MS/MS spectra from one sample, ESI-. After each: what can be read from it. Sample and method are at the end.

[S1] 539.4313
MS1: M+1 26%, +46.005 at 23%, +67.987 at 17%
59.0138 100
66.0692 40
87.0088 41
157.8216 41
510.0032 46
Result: Ion formula probably C32H59O6-. A better scan would help confirm this. Eluted at 4.0 min. CE 30.
Annotated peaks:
m/z 87.0088 C3H3O3-
m/z 59.0138 C2H3O2-

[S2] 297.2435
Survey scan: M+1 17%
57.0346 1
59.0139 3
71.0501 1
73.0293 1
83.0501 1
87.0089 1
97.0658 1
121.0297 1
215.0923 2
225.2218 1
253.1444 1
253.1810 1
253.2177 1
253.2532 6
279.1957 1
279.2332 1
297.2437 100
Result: C18H33O3-; most likely C18H34O3 as [M-H]-. No structure assigned. Eluted at 4.0 min. CE 30.
Annotated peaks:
m/z 297.2437 C18H33O3- precursor
m/z 279.2332 C18H31O2- (loss of H2O)
m/z 253.2532 C17H33O- (loss of CO2)
m/z 253.2177 C16H29O2- (loss of C2H4O)
m/z 253.1810 C15H25O3- (loss of C3H8)
m/z 225.2218 C15H29O- (loss of C3H4O2)
m/z 97.0658 C6H9O-
m/z 87.0089 C3H3O3-
m/z 83.0501 C5H7O-
m/z 73.0293 C3H5O2-
m/z 71.0501 C4H7O-
m/z 59.0139 C2H3O2-
m/z 57.0346 C3H5O-

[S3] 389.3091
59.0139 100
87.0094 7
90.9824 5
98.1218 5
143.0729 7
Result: Ion formula probably C21H42NO5-. The selected precursor is its M+1 isotope peak. The spectrum may be mixed. Eluted at 4.0 min. CE 30.

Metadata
MS platform: Thermo Orbitrap ID-X Tribrid
Method: negative mode lipidomics, C18
Run type: pooled QC
Sample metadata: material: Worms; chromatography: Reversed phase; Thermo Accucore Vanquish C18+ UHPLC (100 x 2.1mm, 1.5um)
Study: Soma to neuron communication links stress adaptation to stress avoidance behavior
